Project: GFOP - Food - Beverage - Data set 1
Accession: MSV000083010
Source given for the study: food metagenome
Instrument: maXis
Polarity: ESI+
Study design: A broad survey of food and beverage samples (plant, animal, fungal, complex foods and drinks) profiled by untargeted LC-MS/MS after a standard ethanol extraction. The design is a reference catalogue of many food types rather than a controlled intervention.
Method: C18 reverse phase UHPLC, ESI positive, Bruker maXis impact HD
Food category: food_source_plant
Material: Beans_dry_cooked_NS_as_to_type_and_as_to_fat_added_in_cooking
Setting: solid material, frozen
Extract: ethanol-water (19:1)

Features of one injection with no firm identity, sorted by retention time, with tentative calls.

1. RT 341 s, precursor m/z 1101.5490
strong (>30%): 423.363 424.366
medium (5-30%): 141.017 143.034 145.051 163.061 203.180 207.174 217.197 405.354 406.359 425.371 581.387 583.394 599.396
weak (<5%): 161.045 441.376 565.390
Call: Ion formula probably C54H85O23+. (p = 0.84).
Annotated peaks: m/z 143.034 C6H7O4+ | m/z 145.051 C6H9O4+ | m/z 161.045 C6H9O5+ | m/z 163.061 C6H11O5+ | m/z 203.180 C15H23+ | m/z 405.354 C30H45+ | m/z 423.363 C30H47O+ | m/z 441.376 C30H49O2+

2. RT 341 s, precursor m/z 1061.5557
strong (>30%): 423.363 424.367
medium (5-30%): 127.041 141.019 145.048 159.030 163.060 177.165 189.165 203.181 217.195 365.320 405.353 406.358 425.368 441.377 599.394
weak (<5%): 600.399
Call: Likely formula C52H84O22 ([M+H]+, ion C52H85O22+). (p = 0.84).
Annotated peaks: m/z 141.019 C6H5O4+ | m/z 159.030 C6H7O5+ | m/z 163.060 C6H11O5+ | m/z 177.165 C13H21+ | m/z 189.165 C14H21+ | m/z 203.181 C15H23+ | m/z 365.320 C27H41+ | m/z 405.353 C30H45+ | m/z 423.363 C30H47O+ | m/z 599.394 C36H55O7+

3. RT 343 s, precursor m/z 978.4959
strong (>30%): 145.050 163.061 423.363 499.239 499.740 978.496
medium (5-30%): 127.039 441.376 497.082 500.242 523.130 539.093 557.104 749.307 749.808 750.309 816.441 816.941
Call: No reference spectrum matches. No confident formula. Losses from the precursor: C6H10O5 to 816.441.

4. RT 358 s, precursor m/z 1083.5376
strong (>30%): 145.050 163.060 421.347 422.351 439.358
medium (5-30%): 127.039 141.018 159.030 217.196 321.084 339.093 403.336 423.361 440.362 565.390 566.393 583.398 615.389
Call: Likely formula C54H86O24 ([M+H-2H2O]+, ion C54H83O22+). (p = 0.74).
Annotated peaks: m/z 127.039 C6H7O3+ | m/z 141.018 C6H5O4+ | m/z 145.050 C6H9O4+ | m/z 159.030 C6H7O5+ | m/z 163.060 C6H11O5+ | m/z 217.196 C16H25+ | m/z 321.084 C12H17O10+ | m/z 339.093 C12H19O11+ | m/z 403.336 C30H43+ | m/z 421.347 C30H45O+ | m/z 439.358 C30H47O2+ | m/z 615.389 C36H55O8+

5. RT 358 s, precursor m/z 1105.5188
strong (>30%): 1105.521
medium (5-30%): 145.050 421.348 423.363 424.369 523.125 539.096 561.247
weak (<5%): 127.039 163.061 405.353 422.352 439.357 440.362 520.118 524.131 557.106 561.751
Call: Ion formula probably C54H82NaO22+. Another ion of the same compound would help confirm this. (p = 0.74).
Annotated peaks: m/z 127.039 C6H7O3+ | m/z 145.050 C6H9O4+ | m/z 163.061 C6H11O5+ | m/z 405.353 C30H45+ | m/z 421.348 C30H45O+ | m/z 422.352 C28H47NaO+• | m/z 440.362 C28H49NaO2+• | m/z 1105.521 C54H82NaO22+ precursor

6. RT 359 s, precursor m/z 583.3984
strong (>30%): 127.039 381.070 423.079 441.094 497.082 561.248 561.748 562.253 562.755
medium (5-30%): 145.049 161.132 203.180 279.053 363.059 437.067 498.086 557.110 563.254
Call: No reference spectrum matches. No confident formula. Fragments with one fitting formula: 161.132 C12H17+.

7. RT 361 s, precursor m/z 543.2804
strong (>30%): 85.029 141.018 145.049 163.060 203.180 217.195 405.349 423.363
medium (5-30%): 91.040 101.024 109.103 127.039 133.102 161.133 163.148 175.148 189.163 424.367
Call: Ion formula probably C27H43O11+. The call may need more than this one scan. (p = 0.66).
Annotated peaks: m/z 85.029 C4H5O2+ | m/z 91.040 C3H7O3+ | m/z 101.024 C4H5O3+ | m/z 109.103 C8H13+ | m/z 127.039 C6H7O3+ | m/z 133.102 C10H13+ | m/z 141.018 C6H5O4+ | m/z 145.049 C6H9O4+ | m/z 161.133 C12H17+ | m/z 163.060 C6H11O5+ | m/z 163.148 C12H19+ | m/z 175.148 C13H19+ | m/z 203.180 C15H23+ | m/z 217.195 C16H25+
Structure candidates for C27H42O11 [M+H]+, most likely first: Cortolone-3-glucuronide, CC12CC(OC3OC(C(=O)O)C(O)C(O)C3O)CCC1CCC1C2C(=O)CC2(C)C1CCC2(O)C(O)CO, p=0.18 | CC12CCC(OC3OC(C(=O)O)C(O)C(O)C3O)CC1CCC1C2C(=O)CC2(C)C1CCC2(O)C(O)CO, p=0.10 | none of these, p=0.72

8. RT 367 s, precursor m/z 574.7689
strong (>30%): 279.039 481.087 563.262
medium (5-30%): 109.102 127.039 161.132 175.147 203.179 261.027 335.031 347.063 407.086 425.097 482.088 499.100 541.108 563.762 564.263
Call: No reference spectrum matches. No confident formula. Fragments with one fitting formula: 127.039 C6H7O3+, 109.102 C8H13+.

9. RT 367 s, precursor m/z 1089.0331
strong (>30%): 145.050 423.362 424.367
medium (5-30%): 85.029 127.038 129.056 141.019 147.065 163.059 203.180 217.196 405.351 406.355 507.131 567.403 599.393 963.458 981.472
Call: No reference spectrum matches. No confident formula. Fragments with one fitting formula: 141.019 C6H5O4+, 129.056 C6H9O3+, 85.029 C4H5O2+.

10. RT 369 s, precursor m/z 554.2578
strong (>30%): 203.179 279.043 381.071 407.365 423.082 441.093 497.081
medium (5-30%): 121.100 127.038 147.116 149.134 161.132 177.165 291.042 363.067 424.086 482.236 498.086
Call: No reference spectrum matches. No confident formula. Fragments with one fitting formula: 149.134 C11H17+.

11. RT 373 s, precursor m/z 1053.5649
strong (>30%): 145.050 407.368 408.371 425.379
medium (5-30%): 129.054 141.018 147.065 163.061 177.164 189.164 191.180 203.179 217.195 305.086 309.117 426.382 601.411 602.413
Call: [M+H-2H2O]+ of C54H88O22; a weak lead is CC1OC(OC2C(OC3C(OC4CCC5(C)C(CCC6(C)C5CC=C5C7CC(C)(C)CC(O)C7(C)CCC56C)C4(C)C)OC(C(=O)O)C(O)C3O)OC(CO)C(O)C2OC2OC(CO)C(O)C(O)C2O)C(O)C(O)C1O or something close to it. (p = 0.51).
Annotated peaks: m/z 129.054 C6H9O3+ | m/z 141.018 C6H5O4+ | m/z 145.050 C6H9O4+ | m/z 147.065 C6H11O4+ | m/z 163.061 C6H11O5+ | m/z 177.164 C13H21+ | m/z 189.164 C14H21+ | m/z 191.180 C14H23+ | m/z 203.179 C15H23+ | m/z 217.195 C16H25+ | m/z 407.368 C30H47+ | m/z 425.379 C30H49O+ | m/z 601.411 C36H57O7+
Structure candidates for C54H88O22 [M+H-2H2O]+, most likely first: CC1OC(OC2C(OC3C(OC4CCC5(C)C(CCC6(C)C5CC=C5C7CC(C)(C)CC(O)C7(C)CCC56C)C4(C)C)OC(C(=O)O)C(O)C3O)OC(CO)C(O)C2OC2OC(CO)C(O)C(O)C2O)C(O)C(O)C1O, p=0.08 | CC1OC(OC2C(OC3C(OC4CCC5(C)C(CCC6(C)C5CC=C5C7CC(C)(C)CC(OC8OC(CO)C(O)C(O)C8O)C7(C)CCC56C)C4(C)C)OC(C(=O)O)C(O)C3O)OC(CO)C(O)C2O)C(O)C(O)C1O, p=0.05 | none of these, p=0.87

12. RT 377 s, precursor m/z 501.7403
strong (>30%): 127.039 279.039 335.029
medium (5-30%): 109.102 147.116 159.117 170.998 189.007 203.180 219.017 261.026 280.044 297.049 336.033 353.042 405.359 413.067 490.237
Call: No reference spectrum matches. No confident formula. Fragments with one fitting formula: 159.117 C12H15+, 127.039 C6H7O3+, 109.102 C8H13+.

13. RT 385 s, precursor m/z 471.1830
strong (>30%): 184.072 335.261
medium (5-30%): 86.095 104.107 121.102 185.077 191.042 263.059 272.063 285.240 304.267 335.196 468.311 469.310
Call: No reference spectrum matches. No confident formula. Fragments with one fitting formula: 121.102 C9H13+, 104.107 C5H14NO+. Commonly read as 104.107 (choline), though other structures fit.

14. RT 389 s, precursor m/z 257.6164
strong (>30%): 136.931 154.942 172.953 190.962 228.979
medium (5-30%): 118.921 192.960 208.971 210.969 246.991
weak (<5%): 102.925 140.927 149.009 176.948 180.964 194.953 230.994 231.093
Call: Reads as inorganic or metal-containing ion. (p = 0.80)

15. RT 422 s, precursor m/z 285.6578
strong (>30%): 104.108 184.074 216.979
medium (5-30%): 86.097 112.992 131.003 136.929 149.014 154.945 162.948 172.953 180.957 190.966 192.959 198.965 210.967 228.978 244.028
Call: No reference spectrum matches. No confident formula.

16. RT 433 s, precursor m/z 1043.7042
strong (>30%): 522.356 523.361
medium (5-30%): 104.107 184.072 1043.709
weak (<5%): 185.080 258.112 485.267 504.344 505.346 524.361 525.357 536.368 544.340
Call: The ion is C52H105N2O14P2+. Another ion of the same compound would help confirm this. Some main peaks are unassigned, so the spectrum may be mixed.

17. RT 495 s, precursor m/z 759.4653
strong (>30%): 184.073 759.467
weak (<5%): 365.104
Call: Ion formula probably C39H69NO11P+. What was isolated is the M+1 isotope of that ion. (p = 0.70)

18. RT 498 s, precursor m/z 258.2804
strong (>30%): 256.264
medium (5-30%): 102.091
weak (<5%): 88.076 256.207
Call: Ion formula probably C16H36NO+.

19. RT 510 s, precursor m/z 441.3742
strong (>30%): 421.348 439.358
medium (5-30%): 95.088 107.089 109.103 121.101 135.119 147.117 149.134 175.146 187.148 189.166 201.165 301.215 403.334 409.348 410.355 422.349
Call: Ion formula probably C30H49O2+.

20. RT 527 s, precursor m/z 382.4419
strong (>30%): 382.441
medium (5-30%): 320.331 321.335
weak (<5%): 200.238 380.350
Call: Ion formula probably C26H56N+.

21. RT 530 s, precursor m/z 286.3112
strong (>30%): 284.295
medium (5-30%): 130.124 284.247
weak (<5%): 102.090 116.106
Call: The ion is C18H40NO+.

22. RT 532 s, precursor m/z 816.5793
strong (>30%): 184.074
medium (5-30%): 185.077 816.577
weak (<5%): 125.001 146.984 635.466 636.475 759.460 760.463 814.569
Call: Ion formula probably C44H83NO10P+. (p = 0.81).
Annotated peaks: m/z 184.074 C5H15NO4P+ | m/z 816.577 C44H83NO10P+ precursor

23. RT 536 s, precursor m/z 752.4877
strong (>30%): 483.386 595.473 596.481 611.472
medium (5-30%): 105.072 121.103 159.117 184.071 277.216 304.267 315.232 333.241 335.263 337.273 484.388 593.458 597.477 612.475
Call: Ion formula probably C41H71NO9P+. (p = 0.86).
Annotated peaks: m/z 159.117 C12H15+ | m/z 277.216 C18H29O2+ | m/z 315.232 C21H31O2+ | m/z 483.386 C32H51O3+ | m/z 596.481 C35H67NO4P+ | m/z 611.472 C39H63O5+

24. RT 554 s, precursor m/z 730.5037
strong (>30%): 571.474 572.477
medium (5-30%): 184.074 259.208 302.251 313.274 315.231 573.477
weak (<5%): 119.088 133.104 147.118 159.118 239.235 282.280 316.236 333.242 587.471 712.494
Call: Ion formula probably C39H73NO9P+. (p = 0.65).
Annotated peaks: m/z 184.074 C5H15NO4P+ | m/z 313.274 C19H37O3+ | m/z 315.231 C21H31O2+ | m/z 571.474 C37H63O4+

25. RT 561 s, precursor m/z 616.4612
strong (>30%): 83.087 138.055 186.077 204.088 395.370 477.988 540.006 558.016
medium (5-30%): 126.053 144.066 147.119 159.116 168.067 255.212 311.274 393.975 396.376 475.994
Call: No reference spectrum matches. No confident formula. Fragments with one fitting formula: 144.066 C6H10NO3+.
